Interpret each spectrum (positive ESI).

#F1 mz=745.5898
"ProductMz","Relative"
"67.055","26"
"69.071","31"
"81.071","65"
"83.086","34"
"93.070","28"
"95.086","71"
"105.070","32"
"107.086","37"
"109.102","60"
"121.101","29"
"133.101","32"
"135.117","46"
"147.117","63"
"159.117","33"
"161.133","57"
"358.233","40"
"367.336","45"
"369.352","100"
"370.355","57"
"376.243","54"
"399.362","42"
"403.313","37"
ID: Fragments with one fitting formula: 161.133 C12H17+, 159.117 C12H15+, 147.117 C11H15+, 135.117 C10H15+, 133.101 C10H13+, 121.101 C9H13+, 109.102 C8H13+, 107.086 C8H11+, 105.070 C8H9+, 95.086 C7H11+, 93.070 C7H9+, 83.086 C6H11+, 81.071 C6H9+, 69.071 C5H9+, 67.055 C5H7+. No confident formula. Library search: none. It comes off at 691 s.

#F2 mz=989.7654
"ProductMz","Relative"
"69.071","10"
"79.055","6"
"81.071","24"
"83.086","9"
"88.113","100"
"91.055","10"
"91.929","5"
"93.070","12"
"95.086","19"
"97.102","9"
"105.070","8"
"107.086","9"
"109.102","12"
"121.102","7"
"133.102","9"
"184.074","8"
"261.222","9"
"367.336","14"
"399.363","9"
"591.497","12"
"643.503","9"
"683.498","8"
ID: Fragments with one fitting formula: 133.102 C10H13+, 121.102 C9H13+, 109.102 C8H13+, 107.086 C8H11+, 105.070 C8H9+, 97.102 C7H13+, 95.086 C7H11+, 93.070 C7H9+, 91.055 C7H7+, 88.113 C5H14N+, 83.086 C6H11+, 81.071 C6H9+, 79.055 C6H7+, 69.071 C5H9+. No confident formula. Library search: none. It comes off at 693 s.

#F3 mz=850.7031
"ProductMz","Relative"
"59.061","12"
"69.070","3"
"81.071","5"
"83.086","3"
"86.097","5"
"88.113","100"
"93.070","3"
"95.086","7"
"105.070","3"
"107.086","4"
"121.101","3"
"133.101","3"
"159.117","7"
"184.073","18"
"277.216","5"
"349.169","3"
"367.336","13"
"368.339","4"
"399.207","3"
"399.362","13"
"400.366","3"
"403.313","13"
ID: Fragments with one fitting formula: 159.117 C12H15+, 95.086 C7H11+, 88.113 C5H14N+, 59.061 C2H7N2+. No confident formula. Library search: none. It comes off at 694 s.

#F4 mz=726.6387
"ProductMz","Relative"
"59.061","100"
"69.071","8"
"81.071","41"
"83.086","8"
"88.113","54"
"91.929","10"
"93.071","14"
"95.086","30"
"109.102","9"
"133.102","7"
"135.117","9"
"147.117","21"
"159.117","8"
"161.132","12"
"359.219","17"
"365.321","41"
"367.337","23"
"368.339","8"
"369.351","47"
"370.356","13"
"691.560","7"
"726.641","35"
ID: Ion formula probably C47H84NO4+. It comes off at 691 s.
Assigned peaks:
69.071 C5H9+
81.071 C6H9+
83.086 C6H11+
93.071 C7H9+
95.086 C7H11+
109.102 C8H13+
133.102 C10H13+
135.117 C10H15+
147.117 C11H15+
159.117 C12H15+
161.132 C12H17+
365.321 C27H41+
367.337 C27H43+
369.351 C27H45+
726.641 precursor

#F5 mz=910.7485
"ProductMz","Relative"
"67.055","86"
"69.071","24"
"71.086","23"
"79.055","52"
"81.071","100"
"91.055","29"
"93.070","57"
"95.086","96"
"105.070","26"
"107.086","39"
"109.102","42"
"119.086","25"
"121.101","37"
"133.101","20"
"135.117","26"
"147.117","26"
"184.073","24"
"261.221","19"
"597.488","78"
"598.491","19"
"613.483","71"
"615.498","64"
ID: C57H100NO7+; most likely C57H96O7 as [M+NH4]+. No structure assigned. It comes off at 692 s.
Assigned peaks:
67.055 C5H7+
69.071 C5H9+
71.086 C5H11+
79.055 C6H7+
81.071 C6H9+
91.055 C7H7+
93.070 C7H9+
95.086 C7H11+
105.070 C8H9+
107.086 C8H11+
109.102 C8H13+
119.086 C9H11+
121.101 C9H13+
133.101 C10H13+
135.117 C10H15+
147.117 C11H15+
261.221 C18H29O+
597.488 C39H65O4+
613.483 C39H65O5+
615.498 C39H67O5+

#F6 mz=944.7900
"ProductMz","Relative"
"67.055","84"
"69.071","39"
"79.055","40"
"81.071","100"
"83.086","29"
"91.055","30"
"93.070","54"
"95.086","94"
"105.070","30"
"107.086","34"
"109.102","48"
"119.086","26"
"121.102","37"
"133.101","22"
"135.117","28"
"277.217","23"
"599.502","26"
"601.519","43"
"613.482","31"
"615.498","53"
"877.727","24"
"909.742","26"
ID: C58H106NO8+; most likely C58H102O8 as [M+NH4]+. No structure assigned. It comes off at 696 s.
Assigned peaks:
67.055 C5H7+
69.071 C5H9+
79.055 C6H7+
81.071 C6H9+
83.086 C6H11+
91.055 C7H7+
93.070 C7H9+
95.086 C7H11+
105.070 C8H9+
107.086 C8H11+
109.102 C8H13+
119.086 C9H11+
121.102 C9H13+
133.101 C10H13+
135.117 C10H15+
277.217 C18H29O2+
599.502 C39H67O4+
601.519 C39H69O4+
613.482 C39H65O5+
615.498 C39H67O5+
877.727 C57H97O6+ (CH9NO2 lost)

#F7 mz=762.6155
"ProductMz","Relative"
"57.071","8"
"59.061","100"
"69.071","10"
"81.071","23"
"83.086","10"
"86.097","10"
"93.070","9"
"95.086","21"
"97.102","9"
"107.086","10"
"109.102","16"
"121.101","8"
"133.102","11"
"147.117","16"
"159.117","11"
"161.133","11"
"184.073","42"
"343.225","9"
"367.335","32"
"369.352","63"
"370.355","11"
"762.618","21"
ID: Fragments with one fitting formula: 161.133 C12H17+, 159.117 C12H15+, 147.117 C11H15+, 133.102 C10H13+, 121.101 C9H13+, 109.102 C8H13+, 107.086 C8H11+, 97.102 C7H13+, 95.086 C7H11+, 93.070 C7H9+, 86.097 C5H12N+, 83.086 C6H11+, 81.071 C6H9+, 69.071 C5H9+, 59.061 C2H7N2+, 57.071 C4H9+. No confident formula. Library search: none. It comes off at 694 s.

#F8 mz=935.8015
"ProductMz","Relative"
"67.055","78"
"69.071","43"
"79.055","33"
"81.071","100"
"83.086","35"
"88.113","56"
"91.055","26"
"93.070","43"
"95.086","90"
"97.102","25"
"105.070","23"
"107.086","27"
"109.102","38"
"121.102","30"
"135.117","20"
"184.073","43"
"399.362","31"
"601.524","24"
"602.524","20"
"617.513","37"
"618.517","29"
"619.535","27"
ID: Fragments with one fitting formula: 135.117 C10H15+, 121.102 C9H13+, 109.102 C8H13+, 107.086 C8H11+, 105.070 C8H9+, 97.102 C7H13+, 95.086 C7H11+, 93.070 C7H9+, 91.055 C7H7+, 88.113 C5H14N+, 83.086 C6H11+, 81.071 C6H9+, 79.055 C6H7+, 69.071 C5H9+, 67.055 C5H7+. No confident formula. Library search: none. It comes off at 697 s.

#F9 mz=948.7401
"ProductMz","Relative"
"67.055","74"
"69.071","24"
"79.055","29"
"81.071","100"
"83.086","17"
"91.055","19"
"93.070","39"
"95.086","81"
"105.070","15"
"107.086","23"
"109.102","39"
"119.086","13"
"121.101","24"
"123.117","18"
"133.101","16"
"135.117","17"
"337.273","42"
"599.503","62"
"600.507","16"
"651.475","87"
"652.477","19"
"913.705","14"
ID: Neutral losses: H2O + NH3 to 913.705. Fragments with one fitting formula: 135.117 C10H15+, 133.101 C10H13+, 123.117 C9H15+, 121.101 C9H13+, 119.086 C9H11+, 109.102 C8H13+, 107.086 C8H11+, 105.070 C8H9+, 95.086 C7H11+, 93.070 C7H9+, 91.055 C7H7+, 83.086 C6H11+, 81.071 C6H9+, 79.055 C6H7+, 69.071 C5H9+, 67.055 C5H7+. No confident formula. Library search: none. It comes off at 692 s.

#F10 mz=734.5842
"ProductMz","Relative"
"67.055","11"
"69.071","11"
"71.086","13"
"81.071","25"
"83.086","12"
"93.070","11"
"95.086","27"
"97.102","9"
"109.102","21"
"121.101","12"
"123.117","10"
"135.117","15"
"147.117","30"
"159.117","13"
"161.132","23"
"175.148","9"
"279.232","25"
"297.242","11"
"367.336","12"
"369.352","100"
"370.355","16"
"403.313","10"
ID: Fragments with one fitting formula: 161.132 C12H17+, 159.117 C12H15+, 147.117 C11H15+, 135.117 C10H15+, 123.117 C9H15+, 121.101 C9H13+, 109.102 C8H13+, 97.102 C7H13+, 95.086 C7H11+, 93.070 C7H9+, 83.086 C6H11+, 81.071 C6H9+, 71.086 C5H11+, 69.071 C5H9+, 67.055 C5H7+. No confident formula. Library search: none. It comes off at 693 s.

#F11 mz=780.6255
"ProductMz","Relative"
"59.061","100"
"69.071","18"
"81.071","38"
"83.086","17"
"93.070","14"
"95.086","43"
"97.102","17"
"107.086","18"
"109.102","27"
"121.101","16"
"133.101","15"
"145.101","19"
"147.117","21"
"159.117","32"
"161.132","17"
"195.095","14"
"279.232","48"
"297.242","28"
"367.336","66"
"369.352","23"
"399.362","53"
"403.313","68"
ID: Fragments with one fitting formula: 161.132 C12H17+, 159.117 C12H15+, 147.117 C11H15+, 145.101 C11H13+, 133.101 C10H13+, 121.101 C9H13+, 109.102 C8H13+, 107.086 C8H11+, 97.102 C7H13+, 95.086 C7H11+, 93.070 C7H9+, 83.086 C6H11+, 81.071 C6H9+, 69.071 C5H9+, 59.061 C2H7N2+. No confident formula. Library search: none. It comes off at 696 s.

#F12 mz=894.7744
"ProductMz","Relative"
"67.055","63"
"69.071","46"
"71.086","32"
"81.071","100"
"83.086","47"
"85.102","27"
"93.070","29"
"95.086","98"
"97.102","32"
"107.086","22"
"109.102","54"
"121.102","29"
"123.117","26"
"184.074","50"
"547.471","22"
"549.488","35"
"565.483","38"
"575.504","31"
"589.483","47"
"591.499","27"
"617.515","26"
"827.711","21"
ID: Fragments with one fitting formula: 123.117 C9H15+, 121.102 C9H13+, 109.102 C8H13+, 107.086 C8H11+, 97.102 C7H13+, 95.086 C7H11+, 93.070 C7H9+, 85.102 C6H13+, 83.086 C6H11+, 81.071 C6H9+, 71.086 C5H11+, 69.071 C5H9+, 67.055 C5H7+. No confident formula. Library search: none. It comes off at 697 s.

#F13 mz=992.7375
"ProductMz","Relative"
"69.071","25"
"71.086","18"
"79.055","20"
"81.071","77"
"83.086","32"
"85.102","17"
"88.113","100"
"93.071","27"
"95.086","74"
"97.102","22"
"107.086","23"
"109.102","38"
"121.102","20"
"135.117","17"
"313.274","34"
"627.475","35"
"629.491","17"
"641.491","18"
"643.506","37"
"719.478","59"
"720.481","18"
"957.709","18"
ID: Neutral losses: H2O + NH3 to 957.709. Fragments with one fitting formula: 135.117 C10H15+, 121.102 C9H13+, 109.102 C8H13+, 107.086 C8H11+, 97.102 C7H13+, 95.086 C7H11+, 93.071 C7H9+, 88.113 C5H14N+, 85.102 C6H13+, 83.086 C6H11+, 81.071 C6H9+, 79.055 C6H7+, 71.086 C5H11+, 69.071 C5H9+. No confident formula. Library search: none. It comes off at 695 s.

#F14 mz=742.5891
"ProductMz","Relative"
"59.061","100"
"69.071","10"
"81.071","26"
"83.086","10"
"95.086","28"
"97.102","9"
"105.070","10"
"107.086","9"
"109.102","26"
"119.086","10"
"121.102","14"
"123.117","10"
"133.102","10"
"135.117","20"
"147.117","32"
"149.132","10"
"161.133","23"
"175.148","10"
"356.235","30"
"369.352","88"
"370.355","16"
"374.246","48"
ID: Fragments with one fitting formula: 161.133 C12H17+, 149.132 C11H17+, 147.117 C11H15+, 135.117 C10H15+, 133.102 C10H13+, 123.117 C9H15+, 121.102 C9H13+, 119.086 C9H11+, 109.102 C8H13+, 107.086 C8H11+, 105.070 C8H9+, 97.102 C7H13+, 95.086 C7H11+, 83.086 C6H11+, 81.071 C6H9+, 69.071 C5H9+, 59.061 C2H7N2+. No confident formula. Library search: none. It comes off at 692 s.

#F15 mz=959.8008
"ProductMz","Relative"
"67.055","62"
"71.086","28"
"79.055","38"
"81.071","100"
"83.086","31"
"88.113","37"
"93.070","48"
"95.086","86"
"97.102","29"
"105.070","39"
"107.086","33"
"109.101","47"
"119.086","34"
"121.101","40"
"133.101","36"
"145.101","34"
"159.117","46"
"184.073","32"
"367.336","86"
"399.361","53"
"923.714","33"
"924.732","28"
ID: Fragments with one fitting formula: 159.117 C12H15+, 145.101 C11H13+, 133.101 C10H13+, 121.101 C9H13+, 119.086 C9H11+, 109.101 C8H13+, 107.086 C8H11+, 105.070 C8H9+, 97.102 C7H13+, 95.086 C7H11+, 93.070 C7H9+, 88.113 C5H14N+, 83.086 C6H11+, 81.071 C6H9+, 79.055 C6H7+, 71.086 C5H11+, 67.055 C5H7+. No confident formula. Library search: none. It comes off at 694 s.

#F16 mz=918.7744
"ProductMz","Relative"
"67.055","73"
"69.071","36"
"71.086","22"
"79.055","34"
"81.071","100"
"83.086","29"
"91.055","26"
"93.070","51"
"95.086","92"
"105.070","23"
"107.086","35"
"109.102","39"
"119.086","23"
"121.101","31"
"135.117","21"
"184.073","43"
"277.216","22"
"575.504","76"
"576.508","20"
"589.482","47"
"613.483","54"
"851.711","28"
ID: Fragments with one fitting formula: 135.117 C10H15+, 121.101 C9H13+, 119.086 C9H11+, 109.102 C8H13+, 107.086 C8H11+, 105.070 C8H9+, 95.086 C7H11+, 93.070 C7H9+, 91.055 C7H7+, 83.086 C6H11+, 81.071 C6H9+, 79.055 C6H7+, 71.086 C5H11+, 69.071 C5H9+, 67.055 C5H7+. No confident formula. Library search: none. It comes off at 693 s.

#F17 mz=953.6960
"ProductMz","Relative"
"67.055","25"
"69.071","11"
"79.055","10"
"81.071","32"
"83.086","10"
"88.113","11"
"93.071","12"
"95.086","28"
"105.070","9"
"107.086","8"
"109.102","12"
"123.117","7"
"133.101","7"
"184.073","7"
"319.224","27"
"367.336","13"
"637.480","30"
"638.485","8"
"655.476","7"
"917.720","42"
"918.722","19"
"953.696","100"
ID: Neutral losses: HCl to 917.720. Fragments with one fitting formula: 133.101 C10H13+, 123.117 C9H15+, 109.102 C8H13+, 107.086 C8H11+, 105.070 C8H9+, 95.086 C7H11+, 93.071 C7H9+, 88.113 C5H14N+, 83.086 C6H11+, 81.071 C6H9+, 79.055 C6H7+, 69.071 C5H9+, 67.055 C5H7+. No confident formula. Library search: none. It comes off at 692 s.

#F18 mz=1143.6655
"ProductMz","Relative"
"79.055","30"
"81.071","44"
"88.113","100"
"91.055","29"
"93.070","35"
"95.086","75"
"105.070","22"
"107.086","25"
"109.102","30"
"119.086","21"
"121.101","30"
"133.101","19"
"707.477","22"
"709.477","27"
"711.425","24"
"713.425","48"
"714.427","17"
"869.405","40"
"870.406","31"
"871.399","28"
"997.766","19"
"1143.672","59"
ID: Fragments with one fitting formula: 133.101 C10H13+, 121.101 C9H13+, 119.086 C9H11+, 109.102 C8H13+, 107.086 C8H11+, 105.070 C8H9+, 95.086 C7H11+, 93.070 C7H9+, 91.055 C7H7+, 88.113 C5H14N+, 81.071 C6H9+, 79.055 C6H7+. No confident formula. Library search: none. It comes off at 696 s.

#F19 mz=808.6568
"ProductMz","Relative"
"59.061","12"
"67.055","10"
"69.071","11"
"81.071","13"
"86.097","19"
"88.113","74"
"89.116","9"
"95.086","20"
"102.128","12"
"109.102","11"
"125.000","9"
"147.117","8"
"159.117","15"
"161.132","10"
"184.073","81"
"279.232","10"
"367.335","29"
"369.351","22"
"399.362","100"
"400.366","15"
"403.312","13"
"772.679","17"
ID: Fragments with one fitting formula: 161.132 C12H17+, 159.117 C12H15+, 147.117 C11H15+, 109.102 C8H13+, 102.128 C6H16N+, 95.086 C7H11+, 88.113 C5H14N+, 86.097 C5H12N+, 81.071 C6H9+, 69.071 C5H9+, 67.055 C5H7+, 59.061 C2H7N2+. No confident formula. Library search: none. It comes off at 695 s.

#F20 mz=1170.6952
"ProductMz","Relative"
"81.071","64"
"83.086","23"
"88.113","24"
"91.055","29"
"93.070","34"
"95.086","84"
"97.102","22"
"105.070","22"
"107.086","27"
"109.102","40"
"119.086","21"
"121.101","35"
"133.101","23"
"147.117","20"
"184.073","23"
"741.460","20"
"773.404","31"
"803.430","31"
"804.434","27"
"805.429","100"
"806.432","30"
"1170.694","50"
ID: Fragments with one fitting formula: 147.117 C11H15+, 133.101 C10H13+, 121.101 C9H13+, 119.086 C9H11+, 109.102 C8H13+, 107.086 C8H11+, 105.070 C8H9+, 97.102 C7H13+, 95.086 C7H11+, 93.070 C7H9+, 91.055 C7H7+, 88.113 C5H14N+, 83.086 C6H11+, 81.071 C6H9+. No confident formula. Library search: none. It comes off at 697 s.

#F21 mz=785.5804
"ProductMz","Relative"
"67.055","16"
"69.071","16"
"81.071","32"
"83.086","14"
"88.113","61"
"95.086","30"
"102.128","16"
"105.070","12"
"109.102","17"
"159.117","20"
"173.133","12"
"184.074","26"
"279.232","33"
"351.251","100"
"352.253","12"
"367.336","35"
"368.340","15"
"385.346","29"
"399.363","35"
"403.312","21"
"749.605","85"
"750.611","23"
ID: Neutral losses: HCl to 749.605. Fragments with one fitting formula: 173.133 C13H17+, 159.117 C12H15+, 109.102 C8H13+, 105.070 C8H9+, 102.128 C6H16N+, 95.086 C7H11+, 88.113 C5H14N+, 83.086 C6H11+, 81.071 C6H9+, 69.071 C5H9+, 67.055 C5H7+. No confident formula. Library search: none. It comes off at 693 s.

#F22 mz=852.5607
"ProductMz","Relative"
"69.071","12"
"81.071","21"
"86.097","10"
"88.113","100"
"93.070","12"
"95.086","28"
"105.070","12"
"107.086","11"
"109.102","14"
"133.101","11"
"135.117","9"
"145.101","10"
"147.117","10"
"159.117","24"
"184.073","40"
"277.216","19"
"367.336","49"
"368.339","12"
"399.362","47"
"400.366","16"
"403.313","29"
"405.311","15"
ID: Fragments with one fitting formula: 159.117 C12H15+, 147.117 C11H15+, 145.101 C11H13+, 135.117 C10H15+, 133.101 C10H13+, 109.102 C8H13+, 107.086 C8H11+, 105.070 C8H9+, 95.086 C7H11+, 93.070 C7H9+, 88.113 C5H14N+, 86.097 C5H12N+, 81.071 C6H9+, 69.071 C5H9+. No confident formula. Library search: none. It comes off at 695 s.

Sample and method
Sample origin: Homo sapiens
Preparation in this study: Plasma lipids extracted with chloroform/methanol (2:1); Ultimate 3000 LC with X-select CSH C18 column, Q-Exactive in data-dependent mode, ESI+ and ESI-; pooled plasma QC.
Extract: chloroform/methanol (2:1)
Material: plasma
Title: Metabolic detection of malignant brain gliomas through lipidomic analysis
Keywords: Malignant brain gliomas, Lipidomics
